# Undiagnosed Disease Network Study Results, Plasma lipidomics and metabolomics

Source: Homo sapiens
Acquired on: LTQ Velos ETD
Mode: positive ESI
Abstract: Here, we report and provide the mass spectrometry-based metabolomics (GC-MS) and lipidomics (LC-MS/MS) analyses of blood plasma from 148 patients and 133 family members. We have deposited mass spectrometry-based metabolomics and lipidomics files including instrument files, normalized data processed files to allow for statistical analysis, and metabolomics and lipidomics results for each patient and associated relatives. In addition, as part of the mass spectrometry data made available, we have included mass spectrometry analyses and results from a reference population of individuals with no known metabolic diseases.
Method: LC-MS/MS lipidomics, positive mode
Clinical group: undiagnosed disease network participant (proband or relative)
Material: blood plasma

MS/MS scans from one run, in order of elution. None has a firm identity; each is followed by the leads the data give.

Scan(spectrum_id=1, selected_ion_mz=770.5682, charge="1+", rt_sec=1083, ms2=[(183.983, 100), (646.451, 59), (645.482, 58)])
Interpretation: Best ion formula, uncertain: C43H81NO8P+. A better scan would help confirm this.

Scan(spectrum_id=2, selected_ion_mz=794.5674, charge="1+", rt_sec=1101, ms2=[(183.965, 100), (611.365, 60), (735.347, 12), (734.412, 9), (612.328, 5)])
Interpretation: Best ion formula, uncertain: C45H81NO8P+. A better scan would help confirm this.

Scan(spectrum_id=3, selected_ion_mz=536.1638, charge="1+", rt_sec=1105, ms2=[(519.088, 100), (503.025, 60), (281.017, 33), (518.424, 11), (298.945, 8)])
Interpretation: Reads as siloxane background ion. A better scan would help confirm this.

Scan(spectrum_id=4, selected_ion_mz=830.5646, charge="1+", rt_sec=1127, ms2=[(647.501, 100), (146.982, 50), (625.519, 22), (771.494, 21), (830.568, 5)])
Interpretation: Likely formula C46H82NO8P ([M+Na]+, ion C46H82NNaO8P+).
Peak formulas, by exact mass: 830.568 precursor; 771.494 C43H73NaO8P+ loss of C3H9N; 625.519 C41H69O4+; 146.982 C2H5NaO4P+

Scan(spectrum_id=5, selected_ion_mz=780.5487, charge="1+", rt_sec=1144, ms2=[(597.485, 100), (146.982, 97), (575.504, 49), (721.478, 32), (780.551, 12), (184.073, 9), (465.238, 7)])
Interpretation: Likely formula C42H80NO8P ([M+Na]+, ion C42H80NNaO8P+).
Peak formulas, by exact mass: 780.551 precursor; 721.478 C39H71NaO8P+ loss of C3H9N; 575.504 C37H67O4+; 465.238 C23H39NaO6P+; 146.982 C2H5NaO4P+

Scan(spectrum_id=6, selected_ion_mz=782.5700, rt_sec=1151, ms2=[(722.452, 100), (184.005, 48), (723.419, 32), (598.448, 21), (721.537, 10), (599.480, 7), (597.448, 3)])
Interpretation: Best ion formula, uncertain: C44H81NO8P+. A better scan would help confirm this. Some main peaks are unassigned, so the spectrum may be mixed.

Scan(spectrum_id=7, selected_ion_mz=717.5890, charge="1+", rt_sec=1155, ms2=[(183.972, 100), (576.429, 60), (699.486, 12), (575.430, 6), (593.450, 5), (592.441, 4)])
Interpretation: Best ion formula, uncertain: C40H82N2O6P+. A better scan would help confirm this. Some main peaks are unassigned, so the spectrum may be mixed.

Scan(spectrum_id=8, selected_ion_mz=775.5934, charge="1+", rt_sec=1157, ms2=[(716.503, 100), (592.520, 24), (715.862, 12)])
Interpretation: Best ion formula, uncertain: C42H84N2O8P+. A better scan would help confirm this.

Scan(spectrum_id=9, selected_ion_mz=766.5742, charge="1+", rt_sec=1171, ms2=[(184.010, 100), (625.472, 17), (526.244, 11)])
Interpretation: Best ion formula, uncertain: C44H81NO7P+. A better scan would help confirm this. Some main peaks are unassigned, so the spectrum may be mixed.

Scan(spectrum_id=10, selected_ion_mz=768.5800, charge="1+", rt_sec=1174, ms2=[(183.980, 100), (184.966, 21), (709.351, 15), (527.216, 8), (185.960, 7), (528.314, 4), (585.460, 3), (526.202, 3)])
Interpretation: Best ion formula, uncertain: C44H81NO7P+. The selected precursor is its M+2 isotope peak.

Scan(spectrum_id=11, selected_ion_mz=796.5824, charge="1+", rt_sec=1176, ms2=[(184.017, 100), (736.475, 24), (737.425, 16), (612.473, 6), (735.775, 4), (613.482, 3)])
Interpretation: Best ion formula, uncertain: C45H83NO8P+. A better scan would help confirm this.

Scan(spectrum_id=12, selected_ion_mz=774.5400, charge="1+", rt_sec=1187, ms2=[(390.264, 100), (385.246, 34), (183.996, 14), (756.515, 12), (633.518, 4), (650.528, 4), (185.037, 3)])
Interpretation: Best ion formula, uncertain: C45H77NO7P+. A better scan would help confirm this.
Peak formulas, by exact mass: 650.528 C39H73NO4P+; 390.264 C23H36NO4+

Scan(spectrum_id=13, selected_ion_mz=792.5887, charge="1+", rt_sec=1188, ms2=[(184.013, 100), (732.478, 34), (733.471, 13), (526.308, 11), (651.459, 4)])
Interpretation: Best ion formula, uncertain: C46H83NO7P+. A better scan would help confirm this.

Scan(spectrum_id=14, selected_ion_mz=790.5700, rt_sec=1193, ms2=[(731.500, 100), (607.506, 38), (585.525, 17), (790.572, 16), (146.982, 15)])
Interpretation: Likely formula C44H82NO7P ([M+Na]+, ion C44H82NNaO7P+). Class: Glycerophospholipids.
Peak formulas, by exact mass: 790.572 precursor; 731.500 C41H73NaO7P+ loss of C3H9N; 585.525 C39H69O3+; 146.982 C2H5NaO4P+

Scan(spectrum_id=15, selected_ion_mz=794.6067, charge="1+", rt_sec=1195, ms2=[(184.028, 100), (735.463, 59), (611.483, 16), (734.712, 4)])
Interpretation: A weak lead: PC 38:3, C46H86NO8P, [M+H-H2O]+. A better scan would help confirm this.
Peak formulas, by exact mass: 184.028 C8H9O3P+•
